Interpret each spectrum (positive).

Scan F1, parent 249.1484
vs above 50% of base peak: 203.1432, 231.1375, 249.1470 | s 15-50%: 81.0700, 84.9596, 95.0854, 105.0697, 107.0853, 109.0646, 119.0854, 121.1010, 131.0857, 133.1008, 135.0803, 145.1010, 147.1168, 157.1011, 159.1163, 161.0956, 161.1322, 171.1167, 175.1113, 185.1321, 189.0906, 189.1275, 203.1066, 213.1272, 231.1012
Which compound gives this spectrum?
Likely formula C15H20O3 ([M+H]+, ion C15H21O3+). It comes off at 13.6 min.
Annotated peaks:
m/z 249.1470 C15H21O3+ (precursor)
m/z 231.1375 C15H19O2+
m/z 213.1272 C15H17O+
m/z 203.1432 C14H19O+
m/z 203.1066 C13H15O2+
m/z 189.1275 C13H17O+
m/z 189.0906 C12H13O2+
m/z 185.1321 C14H17+
m/z 175.1113 C12H15O+
m/z 171.1167 C13H15+
m/z 161.1322 C12H17+
m/z 161.0956 C11H13O+
m/z 157.1011 C12H13+
m/z 135.0803 C9H11O+
m/z 131.0857 C10H11+
m/z 119.0854 C9H11+
m/z 109.0646 C7H9O+
m/z 107.0853 C8H11+
m/z 105.0697 C8H9+
m/z 95.0854 C7H11+
m/z 81.0700 C6H9+

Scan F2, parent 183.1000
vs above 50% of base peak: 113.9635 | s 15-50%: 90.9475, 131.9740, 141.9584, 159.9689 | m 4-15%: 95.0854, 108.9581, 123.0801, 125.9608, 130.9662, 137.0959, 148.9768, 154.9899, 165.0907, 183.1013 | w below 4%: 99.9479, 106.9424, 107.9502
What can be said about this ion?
Reads as inorganic or metal-containing ion. It comes off at 13.8 min.

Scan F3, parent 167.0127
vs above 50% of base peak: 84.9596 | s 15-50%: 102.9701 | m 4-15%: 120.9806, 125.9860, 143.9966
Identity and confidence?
Reads as inorganic or metal-containing ion. It comes off at 13.6 min.

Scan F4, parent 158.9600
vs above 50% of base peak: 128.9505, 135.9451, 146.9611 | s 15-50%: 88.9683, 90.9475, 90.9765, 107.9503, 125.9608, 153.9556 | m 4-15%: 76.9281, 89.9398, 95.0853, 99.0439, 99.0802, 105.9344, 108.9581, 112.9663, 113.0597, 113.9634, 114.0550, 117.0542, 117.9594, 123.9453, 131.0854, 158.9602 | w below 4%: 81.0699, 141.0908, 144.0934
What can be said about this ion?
Reads as inorganic or metal-containing ion. It comes off at 13.6 min.

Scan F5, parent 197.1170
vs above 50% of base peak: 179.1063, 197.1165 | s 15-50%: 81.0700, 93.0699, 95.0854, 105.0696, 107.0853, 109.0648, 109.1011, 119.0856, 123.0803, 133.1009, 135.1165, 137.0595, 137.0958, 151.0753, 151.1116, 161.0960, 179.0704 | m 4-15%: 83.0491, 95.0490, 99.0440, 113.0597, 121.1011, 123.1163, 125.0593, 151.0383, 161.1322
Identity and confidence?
[M+H]+ of C11H16O3; probably Loliolide, CC1(C)CC(O)CC2(C)OC(=O)C=C12 or a near isomer. It comes off at 13.8 min.
Possible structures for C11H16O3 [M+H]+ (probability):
Loliolide, CC1(C)CC(O)CC2(C)OC(=O)C=C12 (41%)
something else (59%)
Annotated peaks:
m/z 197.1165 C11H17O3+ (precursor)
m/z 179.1063 C11H15O2+
m/z 161.0960 C11H13O+
m/z 151.1116 C10H15O+
m/z 151.0753 C9H11O2+
m/z 137.0958 C9H13O+
m/z 137.0595 C8H9O2+
m/z 135.1165 C10H15+
m/z 125.0593 C7H9O2+
m/z 123.1163 C9H15+
m/z 123.0803 C8H11O+
m/z 119.0856 C9H11+
m/z 113.0597 C6H9O2+
m/z 109.1011 C8H13+
m/z 109.0648 C7H9O+
m/z 107.0853 C8H11+
m/z 105.0696 C8H9+
m/z 99.0440 C5H7O2+
m/z 95.0854 C7H11+
m/z 95.0490 C6H7O+
m/z 93.0699 C7H9+
m/z 83.0491 C5H7O+
m/z 81.0700 C6H9+

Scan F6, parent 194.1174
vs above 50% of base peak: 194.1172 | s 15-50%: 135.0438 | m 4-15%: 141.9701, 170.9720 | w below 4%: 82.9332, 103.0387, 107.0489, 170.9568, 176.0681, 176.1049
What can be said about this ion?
Composition C11H16NO2+; not identified further. A better scan would help confirm this. It comes off at 13.6 min.
Possible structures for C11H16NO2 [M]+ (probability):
(4-carboxyphenyl)methyl-trimethylazanium, C[N+](C)(C)Cc1ccc(C(=O)O)cc1 (39%)
something else (61%)
Annotated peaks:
m/z 194.1172 C11H16NO2+ (precursor)
m/z 135.0438 C8H7O2+
m/z 107.0489 C7H7O+

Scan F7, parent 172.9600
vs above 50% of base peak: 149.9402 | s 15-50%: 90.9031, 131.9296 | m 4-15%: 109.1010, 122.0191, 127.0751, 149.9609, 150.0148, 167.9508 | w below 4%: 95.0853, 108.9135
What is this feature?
Reads as inorganic or metal-containing ion. It comes off at 13.7 min.

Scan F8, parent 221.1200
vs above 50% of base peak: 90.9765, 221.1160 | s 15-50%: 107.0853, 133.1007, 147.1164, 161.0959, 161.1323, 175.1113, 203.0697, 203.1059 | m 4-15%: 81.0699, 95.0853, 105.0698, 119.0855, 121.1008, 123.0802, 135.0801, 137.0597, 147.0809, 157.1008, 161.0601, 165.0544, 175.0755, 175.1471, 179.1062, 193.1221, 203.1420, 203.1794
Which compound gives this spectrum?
No confident formula. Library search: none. It comes off at 13.8 min.

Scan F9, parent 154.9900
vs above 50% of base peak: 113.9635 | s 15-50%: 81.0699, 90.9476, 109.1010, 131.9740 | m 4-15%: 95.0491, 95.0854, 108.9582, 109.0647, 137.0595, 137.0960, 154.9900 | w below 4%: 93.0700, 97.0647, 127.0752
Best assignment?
Likely iron adduct ion: FeC4H7N2O+. It comes off at 13.6 min.

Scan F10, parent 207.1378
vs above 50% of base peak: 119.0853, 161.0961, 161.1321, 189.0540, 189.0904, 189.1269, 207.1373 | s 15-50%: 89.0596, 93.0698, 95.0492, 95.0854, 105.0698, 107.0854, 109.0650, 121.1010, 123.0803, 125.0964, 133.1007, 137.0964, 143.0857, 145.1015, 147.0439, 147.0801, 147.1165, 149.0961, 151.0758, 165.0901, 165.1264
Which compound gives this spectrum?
Composition C13H19O2+; not identified further. It comes off at 13.6 min.
Annotated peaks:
m/z 207.1373 C13H19O2+ (precursor)
m/z 189.1269 C13H17O+
m/z 165.1264 C11H17O+
m/z 165.0901 C10H13O2+
m/z 161.1321 C12H17+
m/z 161.0961 C11H13O+
m/z 151.0758 C9H11O2+
m/z 149.0961 C10H13O+
m/z 147.0801 C10H11O+
m/z 143.0857 C11H11+
m/z 137.0964 C9H13O+
m/z 125.0964 C8H13O+
m/z 123.0803 C8H11O+
m/z 119.0853 C9H11+
m/z 109.0650 C7H9O+
m/z 107.0854 C8H11+
m/z 105.0698 C8H9+
m/z 95.0854 C7H11+
m/z 95.0492 C6H7O+
m/z 93.0698 C7H9+

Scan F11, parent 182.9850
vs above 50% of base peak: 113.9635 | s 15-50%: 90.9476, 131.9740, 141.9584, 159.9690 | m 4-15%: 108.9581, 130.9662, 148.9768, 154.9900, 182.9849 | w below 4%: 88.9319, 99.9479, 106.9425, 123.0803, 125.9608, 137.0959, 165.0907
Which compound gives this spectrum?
Reads as inorganic or metal-containing ion. A better scan would help confirm this. It comes off at 13.6 min.

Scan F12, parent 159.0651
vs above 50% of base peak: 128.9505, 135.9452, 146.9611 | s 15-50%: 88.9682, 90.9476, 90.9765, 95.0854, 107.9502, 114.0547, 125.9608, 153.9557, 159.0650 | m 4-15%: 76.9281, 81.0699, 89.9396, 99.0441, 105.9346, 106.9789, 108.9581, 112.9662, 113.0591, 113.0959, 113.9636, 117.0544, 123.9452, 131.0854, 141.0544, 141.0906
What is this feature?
Reads as inorganic or metal-containing ion. It comes off at 13.7 min.

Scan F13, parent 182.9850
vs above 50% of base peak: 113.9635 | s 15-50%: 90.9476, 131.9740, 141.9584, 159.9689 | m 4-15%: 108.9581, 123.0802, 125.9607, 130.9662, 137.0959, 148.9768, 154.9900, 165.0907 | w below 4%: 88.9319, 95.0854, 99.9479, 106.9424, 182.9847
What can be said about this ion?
Likely iron adduct ion: FeC5H7N2O2+. A better scan would help confirm this. It comes off at 13.7 min.

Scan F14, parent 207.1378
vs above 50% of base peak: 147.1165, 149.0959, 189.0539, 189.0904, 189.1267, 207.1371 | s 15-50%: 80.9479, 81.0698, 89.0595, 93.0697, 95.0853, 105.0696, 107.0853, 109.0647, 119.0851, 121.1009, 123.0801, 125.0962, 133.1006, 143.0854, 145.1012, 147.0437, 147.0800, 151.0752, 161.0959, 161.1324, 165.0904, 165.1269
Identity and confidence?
Composition C13H19O2+; not identified further. It comes off at 13.7 min.
Annotated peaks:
m/z 207.1371 C13H19O2+ (precursor)
m/z 189.1267 C13H17O+
m/z 165.1269 C11H17O+
m/z 165.0904 C10H13O2+
m/z 161.1324 C12H17+
m/z 161.0959 C11H13O+
m/z 151.0752 C9H11O2+
m/z 149.0959 C10H13O+
m/z 147.0800 C10H11O+
m/z 143.0854 C11H11+
m/z 125.0962 C8H13O+
m/z 123.0801 C8H11O+
m/z 119.0851 C9H11+
m/z 109.0647 C7H9O+
m/z 107.0853 C8H11+
m/z 105.0696 C8H9+
m/z 95.0853 C7H11+
m/z 93.0697 C7H9+
m/z 81.0698 C6H9+

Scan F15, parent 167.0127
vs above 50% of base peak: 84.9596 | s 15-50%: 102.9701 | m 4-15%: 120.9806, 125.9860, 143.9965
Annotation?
Reads as inorganic or metal-containing ion. It comes off at 13.7 min.

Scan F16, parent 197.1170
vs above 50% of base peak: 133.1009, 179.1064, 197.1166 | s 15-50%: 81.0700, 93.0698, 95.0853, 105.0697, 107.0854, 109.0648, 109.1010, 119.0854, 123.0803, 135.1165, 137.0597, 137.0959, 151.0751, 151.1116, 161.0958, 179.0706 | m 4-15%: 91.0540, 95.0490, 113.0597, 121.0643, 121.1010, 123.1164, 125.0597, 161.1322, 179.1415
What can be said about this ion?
[M+H]+ of C11H16O3; probably Loliolide, CC1(C)CC(O)CC2(C)OC(=O)C=C12 or a near isomer. Likely class: Benzofurans. It comes off at 13.6 min.
Possible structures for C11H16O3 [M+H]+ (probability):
Loliolide, CC1(C)CC(O)CC2(C)OC(=O)C=C12 (41%)
something else (59%)
Annotated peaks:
m/z 197.1166 C11H17O3+ (precursor)
m/z 179.1064 C11H15O2+
m/z 161.0958 C11H13O+
m/z 151.1116 C10H15O+
m/z 151.0751 C9H11O2+
m/z 137.0959 C9H13O+
m/z 137.0597 C8H9O2+
m/z 135.1165 C10H15+
m/z 125.0597 C7H9O2+
m/z 123.1164 C9H15+
m/z 123.0803 C8H11O+
m/z 121.0643 C8H9O+
m/z 119.0854 C9H11+
m/z 113.0597 C6H9O2+
m/z 109.1010 C8H13+
m/z 109.0648 C7H9O+
m/z 107.0854 C8H11+
m/z 105.0697 C8H9+
m/z 95.0853 C7H11+
m/z 95.0490 C6H7O+
m/z 93.0698 C7H9+
m/z 91.0540 C7H7+
m/z 81.0700 C6H9+

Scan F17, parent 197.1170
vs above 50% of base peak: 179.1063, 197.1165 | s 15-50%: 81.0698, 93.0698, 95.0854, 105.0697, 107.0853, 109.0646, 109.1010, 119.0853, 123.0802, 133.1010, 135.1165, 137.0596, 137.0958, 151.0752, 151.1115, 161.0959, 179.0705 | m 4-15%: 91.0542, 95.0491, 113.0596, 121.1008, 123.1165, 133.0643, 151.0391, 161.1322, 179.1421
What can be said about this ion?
[M+H]+ of C11H16O3; probably Loliolide, CC1(C)CC(O)CC2(C)OC(=O)C=C12 or a near isomer. Likely class: Benzofurans. It comes off at 13.7 min.
Possible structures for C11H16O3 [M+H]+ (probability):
Loliolide, CC1(C)CC(O)CC2(C)OC(=O)C=C12 (41%)
something else (59%)
Annotated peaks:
m/z 197.1165 C11H17O3+ (precursor)
m/z 179.1063 C11H15O2+
m/z 161.0959 C11H13O+
m/z 151.1115 C10H15O+
m/z 151.0752 C9H11O2+
m/z 137.0958 C9H13O+
m/z 137.0596 C8H9O2+
m/z 135.1165 C10H15+
m/z 133.0643 C9H9O+
m/z 123.1165 C9H15+
m/z 123.0802 C8H11O+
m/z 119.0853 C9H11+
m/z 113.0596 C6H9O2+
m/z 109.1010 C8H13+
m/z 109.0646 C7H9O+
m/z 107.0853 C8H11+
m/z 105.0697 C8H9+
m/z 95.0854 C7H11+
m/z 95.0491 C6H7O+
m/z 93.0698 C7H9+
m/z 91.0542 C7H7+
m/z 81.0698 C6H9+

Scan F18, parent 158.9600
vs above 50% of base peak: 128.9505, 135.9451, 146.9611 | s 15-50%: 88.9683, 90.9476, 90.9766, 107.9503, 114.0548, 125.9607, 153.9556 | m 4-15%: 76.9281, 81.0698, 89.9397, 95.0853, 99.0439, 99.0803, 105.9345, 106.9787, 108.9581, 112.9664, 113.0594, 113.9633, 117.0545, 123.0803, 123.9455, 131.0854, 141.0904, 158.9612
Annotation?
Reads as inorganic or metal-containing ion. It comes off at 13.7 min.

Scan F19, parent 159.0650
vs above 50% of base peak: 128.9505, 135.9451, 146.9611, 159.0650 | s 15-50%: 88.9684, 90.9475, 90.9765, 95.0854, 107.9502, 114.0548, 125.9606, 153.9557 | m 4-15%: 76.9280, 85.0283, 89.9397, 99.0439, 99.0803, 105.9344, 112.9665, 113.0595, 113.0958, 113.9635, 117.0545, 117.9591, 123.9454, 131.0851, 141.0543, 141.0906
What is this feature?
Reads as inorganic or metal-containing ion. It comes off at 13.8 min.
